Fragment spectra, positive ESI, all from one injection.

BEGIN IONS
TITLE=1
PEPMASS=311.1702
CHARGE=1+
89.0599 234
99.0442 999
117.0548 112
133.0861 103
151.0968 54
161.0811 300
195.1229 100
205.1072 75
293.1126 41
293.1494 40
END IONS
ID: Ion C13H27O8+, likely [M+H]+ of C13H26O8; structure open. Estimated probability 0.85. Eluted at 198 s.
Peak assignments: 89.0599 C4H9O2+; 99.0442 C5H7O2+; 117.0548 C5H9O3+; 133.0861 C6H13O3+; 151.0968 C6H15O4+; 161.0811 C7H13O4+; 195.1229 C8H19O5+; 205.1072 C9H17O5+
Possible structures for C13H26O8 [M+H]+ (probability): 0.18 O=C(O)CCOCCOCCOCCOCCOCCO; 0.08 O=C(CCOCCOCCOCCOCCO)OCCO (in silico); 0.03 O=C(CCOCCOCCOCCO)OCCOCCO (in silico); 0.71 other

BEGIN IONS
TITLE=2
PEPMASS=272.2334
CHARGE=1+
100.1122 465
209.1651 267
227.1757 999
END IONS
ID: Precursor loses C2H7N to 227.1757. Formula candidates: C14H30N3O2+ (score 0.84, explains 100%). Top candidate: [M+H]+ of C14H29N3O2. If C14H30N3O2+: main product ions: 227.1757 C12H23N2O2+, 209.1651 C12H21N2O+, 100.1122 C6H14N+. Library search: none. Eluted at 200 s.

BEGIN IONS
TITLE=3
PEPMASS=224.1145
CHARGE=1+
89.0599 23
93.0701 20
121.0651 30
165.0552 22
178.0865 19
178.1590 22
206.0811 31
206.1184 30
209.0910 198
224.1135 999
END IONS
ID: Ion C9H14N5O2+, likely [M+H]+ of C9H13N5O2; structure open. A better scan would help confirm this. Estimated probability 0.70. Eluted at 200 s.
Peak assignments: 209.0910 C8H11N5O2+•; 224.1135 C9H14N5O2+ (precursor)

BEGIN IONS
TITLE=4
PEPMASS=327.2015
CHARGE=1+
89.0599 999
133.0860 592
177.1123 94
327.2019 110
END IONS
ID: [M+H]+ of C14H30O8; a weak lead is heptaethylene glycol, OCCOCCOCCOCCOCCOCCOCCO or something close to it. Estimated probability 0.69. Eluted at 202 s.
Peak assignments: 89.0599 C4H9O2+; 133.0860 C6H13O3+; 177.1123 C8H17O4+; 327.2019 C14H31O8+ (precursor)
Possible structures for C14H30O8 [M+H]+ (probability): 0.14 heptaethylene glycol, OCCOCCOCCOCCOCCOCCOCCO; 0.86 other

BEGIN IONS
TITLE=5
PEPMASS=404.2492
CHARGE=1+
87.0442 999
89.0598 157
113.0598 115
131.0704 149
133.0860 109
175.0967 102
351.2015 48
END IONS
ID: Best ion formula, uncertain: C16H38NO10+. This ion alone may not settle the call. Estimated probability 0.74. Eluted at 203 s.
Peak assignments: 87.0442 C4H7O2+; 89.0598 C4H9O2+; 113.0598 C6H9O2+; 131.0704 C6H11O3+; 133.0860 C6H13O3+; 175.0967 C8H15O4+; 351.2015 C16H31O8+ (loss of 2 H2O + NH3)

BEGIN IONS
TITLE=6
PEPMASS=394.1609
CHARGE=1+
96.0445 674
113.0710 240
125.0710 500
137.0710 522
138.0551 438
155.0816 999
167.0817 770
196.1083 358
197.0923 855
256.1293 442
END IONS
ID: Best ion formula, uncertain: C18H24N3O7+. Estimated probability 0.60. Eluted at 204 s.
Peak assignments: 96.0445 C5H6NO+; 113.0710 C5H9N2O+; 125.0710 C6H9N2O+; 137.0710 C7H9N2O+; 138.0551 C7H8NO2+; 155.0816 C7H11N2O2+; 167.0817 C8H11N2O2+; 196.1083 C9H14N3O2+; 197.0923 C9H13N2O3+; 256.1293 C11H18N3O4+

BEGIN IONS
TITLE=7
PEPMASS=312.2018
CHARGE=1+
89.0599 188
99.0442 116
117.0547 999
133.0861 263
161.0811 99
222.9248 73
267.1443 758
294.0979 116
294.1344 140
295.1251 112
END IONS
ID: Ion C13H30NO7+, likely [M+NH4]+ of C13H26O7; structure open. Estimated probability 0.75. Eluted at 207 s.
Peak assignments: 89.0599 C4H9O2+; 99.0442 C5H7O2+; 117.0547 C5H9O3+; 133.0861 C6H13O3+; 161.0811 C7H13O4+; 267.1443 C11H23O7+ (loss of C2H7N)

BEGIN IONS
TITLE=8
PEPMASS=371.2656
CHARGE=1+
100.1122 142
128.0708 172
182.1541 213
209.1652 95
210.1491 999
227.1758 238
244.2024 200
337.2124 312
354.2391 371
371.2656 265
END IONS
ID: [M+H]+ of C18H34N4O4, probably N'-[6-[(6-amino-6-oxohexanoyl)amino]hexyl]hexanediamide, NC(=O)CCCCC(=O)NCCCCCCNC(=O)CCCCC(N)=O. Estimated probability 0.75. Eluted at 209 s.
Peak assignments: 100.1122 C6H14N+; 128.0708 C6H10NO2+; 182.1541 C11H20NO+; 209.1652 C12H21N2O+; 210.1491 C12H20NO2+; 227.1758 C12H23N2O2+; 244.2024 C12H26N3O2+; 354.2391 C18H32N3O4+ (loss of NH3); 371.2656 C18H35N4O4+ (precursor)
Possible structures for C18H34N4O4 [M+H]+ (probability): 0.75 N'-[6-[(6-amino-6-oxohexanoyl)amino]hexyl]hexanediamide, NC(=O)CCCCC(=O)NCCCCCCNC(=O)CCCCC(N)=O; 0.25 other

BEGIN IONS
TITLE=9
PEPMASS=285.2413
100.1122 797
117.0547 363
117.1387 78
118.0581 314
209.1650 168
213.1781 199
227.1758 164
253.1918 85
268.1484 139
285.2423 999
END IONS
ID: Small ions: 117.0547 C5H9O3+. No confident formula. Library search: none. Eluted at 210 s.

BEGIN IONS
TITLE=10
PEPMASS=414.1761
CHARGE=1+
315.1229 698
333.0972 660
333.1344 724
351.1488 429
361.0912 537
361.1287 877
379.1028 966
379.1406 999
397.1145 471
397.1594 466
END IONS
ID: Ion C19H28NO9+, likely [M+NH4]+ of C19H24O9; structure open. Estimated probability 0.98. Eluted at 211 s.
Peak assignments: 315.1229 C18H19O5+ (loss of CH9NO4); 333.0972 C17H17O7+ (loss of C2H11NO2); 333.1344 C18H21O6+ (loss of CH7NO3); 361.1287 C19H21O7+ (loss of 2 H2O + NH3)

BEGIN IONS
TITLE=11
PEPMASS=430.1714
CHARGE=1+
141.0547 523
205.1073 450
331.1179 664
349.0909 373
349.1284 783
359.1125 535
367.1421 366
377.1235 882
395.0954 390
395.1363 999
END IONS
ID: Ion C19H28NO10+, likely [M+NH4]+ of C19H24O10; structure open. Estimated probability 0.96. Eluted at 211 s.
Peak assignments: 141.0547 C7H9O3+; 205.1073 C9H17O5+; 331.1179 C18H19O6+ (loss of CH9NO4); 349.1284 C18H21O7+ (loss of CH7NO3); 359.1125 C19H19O7+ (loss of H9NO3); 377.1235 C19H21O8+ (loss of 2 H2O + NH3)

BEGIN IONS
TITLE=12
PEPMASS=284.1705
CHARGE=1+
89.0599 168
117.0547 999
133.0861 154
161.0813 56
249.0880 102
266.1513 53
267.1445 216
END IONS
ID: Tentatively COC(=O)COCCOCCOCCOCCO (C11H22O7, [M+NH4]+). Likely class: Carboxylic acids and derivatives. Estimated probability 0.69. Eluted at 212 s.
Peak assignments: 89.0599 C4H9O2+; 117.0547 C5H9O3+; 133.0861 C6H13O3+; 267.1445 C11H23O7+ (loss of NH3)
Possible structures for C11H22O7 [M+NH4]+ (probability): 0.69 COC(=O)COCCOCCOCCOCCO; 0.31 other

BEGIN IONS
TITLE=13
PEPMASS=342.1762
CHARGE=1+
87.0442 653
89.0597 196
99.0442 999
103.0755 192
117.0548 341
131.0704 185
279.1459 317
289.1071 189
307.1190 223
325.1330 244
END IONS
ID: Ion C13H28NO9+, likely [M+NH4]+ of C13H24O9; structure open. Estimated probability 0.78. Eluted at 212 s.
Peak assignments: 87.0442 C4H7O2+; 89.0597 C4H9O2+; 99.0442 C5H7O2+; 103.0755 C5H11O2+; 117.0548 C5H9O3+; 131.0704 C6H11O3+

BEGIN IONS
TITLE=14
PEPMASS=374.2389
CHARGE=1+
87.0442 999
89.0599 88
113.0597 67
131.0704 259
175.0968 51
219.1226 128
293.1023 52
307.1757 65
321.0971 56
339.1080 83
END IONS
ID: Best ion formula, uncertain: C15H36NO9+. This spectrum alone may not be enough to confirm it. Estimated probability 0.53. Eluted at 213 s.
Peak assignments: 87.0442 C4H7O2+; 89.0599 C4H9O2+; 113.0597 C6H9O2+; 131.0704 C6H11O3+; 175.0968 C8H15O4+; 307.1757 C14H27O7+ (loss of CH9NO2)

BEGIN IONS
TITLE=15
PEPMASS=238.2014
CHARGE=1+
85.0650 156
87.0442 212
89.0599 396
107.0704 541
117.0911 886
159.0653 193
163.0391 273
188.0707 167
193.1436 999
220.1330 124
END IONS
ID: Ion C11H28NO4+, likely [M+NH4]+ of C11H24O4; structure open. Estimated probability 0.73. Eluted at 214 s.
Peak assignments: 85.0650 C5H9O+; 87.0442 C4H7O2+; 89.0599 C4H9O2+; 107.0704 C4H11O3+; 117.0911 C6H13O2+; 193.1436 C9H21O4+ (loss of C2H7N)

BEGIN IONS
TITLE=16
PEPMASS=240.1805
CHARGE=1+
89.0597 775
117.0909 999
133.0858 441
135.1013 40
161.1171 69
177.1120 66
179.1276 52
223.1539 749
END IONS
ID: Tentatively 3,6,9,12-Tetraoxatetradecan-1-ol, CCOCCOCCOCCOCCO (C10H22O5, [M+NH4]+). Likely class: Organooxygen compounds. Estimated probability 0.69. Eluted at 217 s.
Peak assignments: 89.0597 C4H9O2+; 117.0909 C6H13O2+; 135.1013 C6H15O3+; 161.1171 C8H17O3+ (loss of C2H9NO2); 177.1120 C8H17O4+ (loss of C2H9NO); 179.1276 C8H19O4+ (loss of C2H7NO); 223.1539 C10H23O5+ (loss of NH3)
Possible structures for C10H22O5 [M+NH4]+ (probability): 0.69 3,6,9,12-Tetraoxatetradecan-1-ol, CCOCCOCCOCCOCCO; 0.31 other

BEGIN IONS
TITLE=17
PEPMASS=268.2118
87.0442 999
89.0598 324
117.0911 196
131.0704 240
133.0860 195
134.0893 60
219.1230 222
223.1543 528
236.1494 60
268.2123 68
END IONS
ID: Ion C12H30NO5+, likely [M+NH4]+ of C12H26O5; structure open. Estimated probability 0.85. Eluted at 217 s.
Peak assignments: 87.0442 C4H7O2+; 89.0598 C4H9O2+; 117.0911 C6H13O2+; 131.0704 C6H11O3+; 133.0860 C6H13O3+; 223.1543 C10H23O5+ (loss of C2H7N); 268.2123 C12H30NO5+ (precursor)

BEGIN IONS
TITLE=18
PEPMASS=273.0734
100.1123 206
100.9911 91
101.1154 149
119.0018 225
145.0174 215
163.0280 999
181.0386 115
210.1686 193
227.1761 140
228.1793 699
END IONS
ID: Best ion formula, uncertain: C13H14NaO5+. A better scan would help confirm this. Eluted at 217 s.

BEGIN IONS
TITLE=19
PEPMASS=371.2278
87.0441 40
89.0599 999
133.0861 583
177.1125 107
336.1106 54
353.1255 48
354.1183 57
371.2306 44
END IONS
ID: Tentatively Octaethylene glycol, OCCOCCOCCOCCOCCOCCOCCOCCO (C16H34O9, [M+H]+). Estimated probability 0.65. Eluted at 220 s.
Peak assignments: 87.0441 C4H7O2+; 89.0599 C4H9O2+; 133.0861 C6H13O3+; 177.1125 C8H17O4+; 371.2306 C16H35O9+ (precursor)
Possible structures for C16H34O9 [M+H]+ (probability): 0.65 Octaethylene glycol, OCCOCCOCCOCCOCCOCCOCCOCCO; 0.35 other

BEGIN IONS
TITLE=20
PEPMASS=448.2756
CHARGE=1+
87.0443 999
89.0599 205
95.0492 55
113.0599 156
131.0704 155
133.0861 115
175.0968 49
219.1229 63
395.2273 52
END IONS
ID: Best ion formula, uncertain: C18H42NO11+. Estimated probability 0.66. Eluted at 220 s.
Peak assignments: 87.0443 C4H7O2+; 89.0599 C4H9O2+; 95.0492 C6H7O+; 113.0599 C6H9O2+; 131.0704 C6H11O3+; 133.0861 C6H13O3+; 175.0968 C8H15O4+; 219.1229 C10H19O5+; 395.2273 C18H35O9+ (loss of 2 H2O + NH3)

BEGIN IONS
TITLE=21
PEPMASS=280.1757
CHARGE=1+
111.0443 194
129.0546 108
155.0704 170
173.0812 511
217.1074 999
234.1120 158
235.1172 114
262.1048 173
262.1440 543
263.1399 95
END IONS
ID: Ion C12H26NO6+, likely [M+NH4]+ of C12H22O6; structure open. Eluted at 221 s.

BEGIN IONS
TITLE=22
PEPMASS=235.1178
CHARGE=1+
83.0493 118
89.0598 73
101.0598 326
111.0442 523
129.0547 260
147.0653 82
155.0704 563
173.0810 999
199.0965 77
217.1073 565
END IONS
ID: Tentatively 6-[2-(2-hydroxyethoxy)ethoxy]-6-oxohexanoic acid, O=C(O)CCCCC(=O)OCCOCCO (C10H18O6, [M+H]+). Likely class: Hydroxy acids and derivatives. Estimated probability 0.53. Eluted at 222 s.
Peak assignments: 83.0493 C5H7O+; 89.0598 C4H9O2+; 101.0598 C5H9O2+; 111.0442 C6H7O2+; 129.0547 C6H9O3+; 147.0653 C6H11O4+ (loss of C4H8O2); 155.0704 C8H11O3+ (loss of C2H8O3); 173.0810 C8H13O4+ (loss of C2H6O2); 199.0965 C10H15O4+ (loss of 2 H2O); 217.1073 C10H17O5+ (loss of H2O)
Possible structures for C10H18O6 [M+H]+ (probability): 0.53 6-[2-(2-hydroxyethoxy)ethoxy]-6-oxohexanoic acid, O=C(O)CCCCC(=O)OCCOCCO; 0.18 bis(2-hydroxyethyl) hexanedioate, O=C(CCCCC(=O)OCCO)OCCO; 0.29 other

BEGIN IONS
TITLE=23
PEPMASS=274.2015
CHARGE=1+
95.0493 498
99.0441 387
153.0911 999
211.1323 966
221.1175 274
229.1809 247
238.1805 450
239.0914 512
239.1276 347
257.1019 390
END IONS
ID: Ion formula C14H28NO4+; adduct and structure open. A better scan would help confirm this. Eluted at 223 s.

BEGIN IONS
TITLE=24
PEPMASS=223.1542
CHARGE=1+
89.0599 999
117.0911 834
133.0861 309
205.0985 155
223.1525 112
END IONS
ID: Tentatively 3,6,9,12-Tetraoxatetradecan-1-ol, CCOCCOCCOCCOCCO (C10H22O5, [M+H]+). Likely class: Organooxygen compounds. Estimated probability 0.58. Eluted at 223 s.
Peak assignments: 89.0599 C4H9O2+; 117.0911 C6H13O2+; 133.0861 C6H13O3+ (loss of C4H10O2); 223.1525 C10H23O5+ (precursor)
Possible structures for C10H22O5 [M+H]+ (probability): 0.58 3,6,9,12-Tetraoxatetradecan-1-ol, CCOCCOCCOCCOCCO; 0.42 other

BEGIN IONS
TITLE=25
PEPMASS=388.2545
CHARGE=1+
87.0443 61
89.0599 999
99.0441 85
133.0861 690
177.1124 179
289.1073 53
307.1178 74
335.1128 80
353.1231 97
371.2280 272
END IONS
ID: [M+NH4]+ of C16H34O9, probably Octaethylene glycol, OCCOCCOCCOCCOCCOCCOCCOCCO. Likely class: Organooxygen compounds. Estimated probability 0.87. Eluted at 224 s.
Peak assignments: 87.0443 C4H7O2+; 89.0599 C4H9O2+; 99.0441 C5H7O2+; 133.0861 C6H13O3+; 177.1124 C8H17O4+; 371.2280 C16H35O9+ (loss of NH3)
Possible structures for C16H34O9 [M+NH4]+ (probability): 0.87 Octaethylene glycol, OCCOCCOCCOCCOCCOCCOCCOCCO; 0.13 other

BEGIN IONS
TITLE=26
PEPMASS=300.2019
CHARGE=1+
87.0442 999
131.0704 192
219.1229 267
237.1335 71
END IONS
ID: [M+NH4]+ of C12H26O7; a weak lead is Hexaethylene glycol, OCCOCCOCCOCCOCCOCCO or something close to it. Estimated probability 0.61. Eluted at 225 s.
Peak assignments: 87.0442 C4H7O2+; 131.0704 C6H11O3+; 219.1229 C10H19O5+ (loss of C2H11NO2); 237.1335 C10H21O6+ (loss of C2H9NO)
Possible structures for C12H26O7 [M+NH4]+ (probability): 0.30 Hexaethylene glycol, OCCOCCOCCOCCOCCOCCO; 0.70 other

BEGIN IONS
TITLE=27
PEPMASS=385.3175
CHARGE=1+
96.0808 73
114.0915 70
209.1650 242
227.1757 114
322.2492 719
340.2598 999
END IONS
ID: Precursor loses C2H7N to 340.2598. Formula candidates: C20H41N4O3+ (score 0.80, explains 100%). Top candidate: [M+H]+ of C20H40N4O3. If C20H41N4O3+: main product ions: 340.2598 C18H34N3O3+, 322.2492 C18H32N3O2+, 227.1757 C12H23N2O2+, 209.1650 C12H21N2O+, 114.0915 C6H12NO+, 96.0808 C6H10N+. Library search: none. Eluted at 227 s.

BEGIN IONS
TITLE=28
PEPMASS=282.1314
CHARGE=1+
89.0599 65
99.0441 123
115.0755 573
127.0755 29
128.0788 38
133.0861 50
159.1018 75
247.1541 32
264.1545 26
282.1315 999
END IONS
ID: Ion C12H21NNaO5+, likely [M+Na]+ of C12H21NO5; structure open. Estimated probability 0.78. Eluted at 228 s.
Peak assignments: 89.0599 C4H9O2+; 99.0441 C5H7O2+; 115.0755 C6H11O2+; 127.0755 C7H11O2+; 133.0861 C6H13O3+; 159.1018 C8H15O3+; 282.1315 C12H21NNaO5+ (precursor)

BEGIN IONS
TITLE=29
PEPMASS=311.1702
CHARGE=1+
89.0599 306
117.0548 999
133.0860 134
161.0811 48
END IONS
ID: Tentatively COC(=O)COCCOCCOCCOCCOCCO (C13H26O8, [M+H]+). Likely class: Carboxylic acids and derivatives. Estimated probability 0.63. Eluted at 231 s.
Peak assignments: 89.0599 C4H9O2+; 117.0548 C5H9O3+; 133.0860 C6H13O3+; 161.0811 C7H13O4+
Possible structures for C13H26O8 [M+H]+ (probability): 0.63 COC(=O)COCCOCCOCCOCCOCCO; 0.37 other

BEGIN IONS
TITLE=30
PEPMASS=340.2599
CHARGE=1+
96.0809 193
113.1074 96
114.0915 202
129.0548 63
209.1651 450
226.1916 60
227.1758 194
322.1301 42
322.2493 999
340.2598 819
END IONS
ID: Tentatively O=C1CCCCCNC(=O)CCCCCNC(=O)CCCCCN1 (C18H33N3O3, [M+H]+). Likely class: Lactams. Estimated probability 0.68. Eluted at 233 s.
Peak assignments: 96.0809 C6H10N+; 113.1074 C6H13N2+; 114.0915 C6H12NO+; 129.0548 C6H9O3+; 209.1651 C12H21N2O+; 226.1916 C12H24N3O+; 227.1758 C12H23N2O2+; 322.2493 C18H32N3O2+ (loss of H2O); 340.2598 C18H34N3O3+ (precursor)
Possible structures (probability): 0.68 O=C1CCCCCNC(=O)CCCCCNC(=O)CCCCCN1 as [M+H]+; 0.03 6-[6-(6-aminohexanoylamino)hexanoylamino]hexanoic acid, NCCCCCC(=O)NCCCCCC(=O)NCCCCCC(=O)O as [M+H-H2O]+; 0.29 other

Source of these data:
Source given for the study: environmental samples
Instrument: Q Exactive
Study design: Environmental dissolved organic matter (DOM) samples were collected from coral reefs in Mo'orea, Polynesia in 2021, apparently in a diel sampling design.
Material: reef water dissolved organic matter
Setting: coral reef
Title: Moorea2021 Diel PearlJam Recharge
MassIVE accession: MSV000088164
